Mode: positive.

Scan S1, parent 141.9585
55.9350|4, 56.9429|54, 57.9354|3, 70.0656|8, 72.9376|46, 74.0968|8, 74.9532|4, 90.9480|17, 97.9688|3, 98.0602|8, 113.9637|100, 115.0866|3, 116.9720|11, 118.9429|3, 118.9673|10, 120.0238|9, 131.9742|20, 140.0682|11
Reads as iron adduct ion (FeC3H4NO2+). RT = 6.3 min

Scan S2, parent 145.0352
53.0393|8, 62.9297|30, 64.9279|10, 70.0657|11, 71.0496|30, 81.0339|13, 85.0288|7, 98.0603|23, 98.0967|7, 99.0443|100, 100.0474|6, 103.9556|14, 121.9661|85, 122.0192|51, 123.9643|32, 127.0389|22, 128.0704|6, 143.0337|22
Reads as inorganic or metal-containing ion. This scan alone may not settle the call. RT = 6.2 min

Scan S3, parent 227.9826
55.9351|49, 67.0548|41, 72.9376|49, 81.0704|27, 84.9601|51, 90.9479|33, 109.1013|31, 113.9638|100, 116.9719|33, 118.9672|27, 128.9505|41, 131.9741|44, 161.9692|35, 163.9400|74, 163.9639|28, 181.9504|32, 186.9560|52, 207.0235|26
Reads as inorganic or metal-containing ion. RT = 6.3 min

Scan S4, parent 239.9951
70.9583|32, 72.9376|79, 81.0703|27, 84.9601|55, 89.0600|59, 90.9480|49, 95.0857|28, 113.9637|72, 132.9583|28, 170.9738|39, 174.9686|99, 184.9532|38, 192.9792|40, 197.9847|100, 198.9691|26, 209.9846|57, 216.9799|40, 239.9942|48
Reads as inorganic or metal-containing ion. RT = 6.3 min

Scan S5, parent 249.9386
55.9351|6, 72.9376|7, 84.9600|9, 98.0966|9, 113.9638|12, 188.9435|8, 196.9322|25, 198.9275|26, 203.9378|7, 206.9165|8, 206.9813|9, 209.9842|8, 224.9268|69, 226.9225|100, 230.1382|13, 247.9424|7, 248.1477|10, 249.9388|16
Reads as inorganic or metal-containing ion. RT = 6.3 min

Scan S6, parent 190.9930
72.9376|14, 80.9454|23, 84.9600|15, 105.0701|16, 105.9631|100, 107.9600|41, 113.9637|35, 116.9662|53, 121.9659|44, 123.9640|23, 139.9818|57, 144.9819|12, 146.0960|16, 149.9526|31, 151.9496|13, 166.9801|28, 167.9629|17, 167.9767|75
Reads as inorganic or metal-containing ion. RT = 6.3 min

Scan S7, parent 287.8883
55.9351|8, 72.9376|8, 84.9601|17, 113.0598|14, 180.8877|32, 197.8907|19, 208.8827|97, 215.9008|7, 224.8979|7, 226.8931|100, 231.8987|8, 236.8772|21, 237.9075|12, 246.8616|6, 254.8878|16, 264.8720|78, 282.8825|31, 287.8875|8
Reads as inorganic or metal-containing ion. RT = 6.3 min

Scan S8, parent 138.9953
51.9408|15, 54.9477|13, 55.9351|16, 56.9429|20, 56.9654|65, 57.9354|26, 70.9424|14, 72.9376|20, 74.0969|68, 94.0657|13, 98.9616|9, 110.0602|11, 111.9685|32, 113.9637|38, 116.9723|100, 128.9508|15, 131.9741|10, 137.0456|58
Reads as inorganic or metal-containing ion. RT = 6.3 min

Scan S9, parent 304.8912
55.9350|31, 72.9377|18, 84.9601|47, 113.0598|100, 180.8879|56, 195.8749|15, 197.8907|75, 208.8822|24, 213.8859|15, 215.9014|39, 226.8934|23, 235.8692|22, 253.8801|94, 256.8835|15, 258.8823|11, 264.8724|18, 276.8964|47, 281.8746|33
Reads as inorganic or metal-containing ion. RT = 6.3 min

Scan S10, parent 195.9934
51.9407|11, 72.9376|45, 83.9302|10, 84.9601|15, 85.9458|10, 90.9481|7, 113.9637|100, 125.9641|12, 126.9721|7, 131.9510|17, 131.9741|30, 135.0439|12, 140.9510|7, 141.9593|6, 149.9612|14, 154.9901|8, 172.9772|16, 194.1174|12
Reads as inorganic or metal-containing ion. RT = 6.3 min

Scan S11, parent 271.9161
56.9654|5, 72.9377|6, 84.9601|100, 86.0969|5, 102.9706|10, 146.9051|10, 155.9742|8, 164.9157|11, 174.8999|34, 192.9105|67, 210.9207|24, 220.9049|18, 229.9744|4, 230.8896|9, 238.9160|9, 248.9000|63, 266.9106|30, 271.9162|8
Reads as inorganic or metal-containing ion. RT = 6.3 min

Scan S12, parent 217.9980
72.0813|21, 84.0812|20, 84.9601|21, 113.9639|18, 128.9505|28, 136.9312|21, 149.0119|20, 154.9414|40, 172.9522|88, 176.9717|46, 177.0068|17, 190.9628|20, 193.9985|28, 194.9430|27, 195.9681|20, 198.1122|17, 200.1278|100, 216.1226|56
Reads as iron adduct ion (FeC5H10N2O4+). RT = 6.3 min

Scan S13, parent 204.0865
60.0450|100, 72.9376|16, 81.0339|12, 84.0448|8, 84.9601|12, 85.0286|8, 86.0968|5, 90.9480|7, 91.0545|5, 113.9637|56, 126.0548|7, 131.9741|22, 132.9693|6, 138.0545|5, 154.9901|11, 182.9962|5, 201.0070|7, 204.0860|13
Composition C8H14NO5+; not identified further. This scan alone may not settle the call. RT = 6.2 min

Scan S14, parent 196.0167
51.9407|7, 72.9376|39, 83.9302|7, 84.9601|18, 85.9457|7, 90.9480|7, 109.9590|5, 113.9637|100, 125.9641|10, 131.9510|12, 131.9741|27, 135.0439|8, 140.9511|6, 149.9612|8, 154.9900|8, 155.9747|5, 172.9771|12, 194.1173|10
Reads as inorganic or metal-containing ion. RT = 6.2 min

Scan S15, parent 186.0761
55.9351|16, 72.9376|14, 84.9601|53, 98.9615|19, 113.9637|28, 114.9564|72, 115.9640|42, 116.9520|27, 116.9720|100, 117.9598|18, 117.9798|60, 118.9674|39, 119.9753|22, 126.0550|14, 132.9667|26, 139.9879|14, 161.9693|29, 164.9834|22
Composition C8H12NO4+; not identified further. Another ion of the same compound would help confirm this. Much of the strong signal is not assigned to this ion. RT = 6.3 min

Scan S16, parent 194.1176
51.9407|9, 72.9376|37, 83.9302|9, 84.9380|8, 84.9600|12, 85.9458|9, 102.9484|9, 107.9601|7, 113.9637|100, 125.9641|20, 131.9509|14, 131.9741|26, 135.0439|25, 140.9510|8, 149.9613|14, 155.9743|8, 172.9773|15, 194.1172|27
Ion formula probably C11H16NO2+. Much of the strong signal is not assigned to this ion. RT = 6.3 min

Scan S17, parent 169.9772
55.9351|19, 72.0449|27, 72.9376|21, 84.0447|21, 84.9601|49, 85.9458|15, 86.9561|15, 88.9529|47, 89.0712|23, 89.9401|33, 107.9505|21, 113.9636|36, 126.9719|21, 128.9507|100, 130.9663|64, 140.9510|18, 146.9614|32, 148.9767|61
Reads as inorganic or metal-containing ion. RT = 6.2 min

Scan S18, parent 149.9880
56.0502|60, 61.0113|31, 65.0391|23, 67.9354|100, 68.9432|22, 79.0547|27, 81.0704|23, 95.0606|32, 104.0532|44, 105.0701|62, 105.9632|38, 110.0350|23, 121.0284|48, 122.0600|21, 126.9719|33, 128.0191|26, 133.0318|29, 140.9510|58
Formula: undetermined. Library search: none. RT = 6.2 min

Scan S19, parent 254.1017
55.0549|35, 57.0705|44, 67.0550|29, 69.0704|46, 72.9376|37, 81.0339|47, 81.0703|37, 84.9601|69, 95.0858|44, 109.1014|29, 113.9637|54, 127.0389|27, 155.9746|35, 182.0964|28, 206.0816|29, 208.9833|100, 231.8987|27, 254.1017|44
Ion formula probably C12H16NO5+. The call may need more than this one scan. RT = 6.2 min

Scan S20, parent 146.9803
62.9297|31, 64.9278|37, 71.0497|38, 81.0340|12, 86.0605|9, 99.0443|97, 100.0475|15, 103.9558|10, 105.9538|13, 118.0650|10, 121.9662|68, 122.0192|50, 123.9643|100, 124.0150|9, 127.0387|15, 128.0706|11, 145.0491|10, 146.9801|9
Reads as inorganic or metal-containing ion. This scan alone may not settle the call. RT = 6.2 min

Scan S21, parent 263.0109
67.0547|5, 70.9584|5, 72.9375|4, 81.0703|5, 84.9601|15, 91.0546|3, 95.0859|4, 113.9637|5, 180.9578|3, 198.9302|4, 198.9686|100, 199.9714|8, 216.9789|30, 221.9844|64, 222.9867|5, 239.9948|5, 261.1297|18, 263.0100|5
Reads as iron adduct ion (FeC10H11N2O3+). RT = 6.2 min

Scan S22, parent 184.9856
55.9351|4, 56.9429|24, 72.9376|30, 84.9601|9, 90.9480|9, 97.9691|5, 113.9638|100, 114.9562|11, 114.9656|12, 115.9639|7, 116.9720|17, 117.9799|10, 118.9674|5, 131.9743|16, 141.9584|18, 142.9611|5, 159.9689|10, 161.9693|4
Reads as inorganic or metal-containing ion. RT = 6.3 min

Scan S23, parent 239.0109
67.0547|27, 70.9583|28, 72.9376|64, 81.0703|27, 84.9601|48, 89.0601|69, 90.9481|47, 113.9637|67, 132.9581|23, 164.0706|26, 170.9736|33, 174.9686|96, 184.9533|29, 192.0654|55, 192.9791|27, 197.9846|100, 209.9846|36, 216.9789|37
Reads as inorganic or metal-containing ion. RT = 6.2 min

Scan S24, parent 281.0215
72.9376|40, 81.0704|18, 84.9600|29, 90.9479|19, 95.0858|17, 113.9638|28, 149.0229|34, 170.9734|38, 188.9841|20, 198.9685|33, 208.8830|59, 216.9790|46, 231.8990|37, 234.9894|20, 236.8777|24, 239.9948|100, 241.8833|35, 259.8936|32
Reads as inorganic or metal-containing ion. RT = 6.2 min

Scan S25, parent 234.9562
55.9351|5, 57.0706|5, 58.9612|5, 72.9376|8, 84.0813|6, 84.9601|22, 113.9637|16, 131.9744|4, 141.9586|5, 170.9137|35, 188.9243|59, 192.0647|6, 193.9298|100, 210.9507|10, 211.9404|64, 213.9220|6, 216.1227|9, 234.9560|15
Reads as inorganic or metal-containing ion. RT = 6.3 min

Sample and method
MS platform: Q Exactive Plus
Run type: pooled QC
Method: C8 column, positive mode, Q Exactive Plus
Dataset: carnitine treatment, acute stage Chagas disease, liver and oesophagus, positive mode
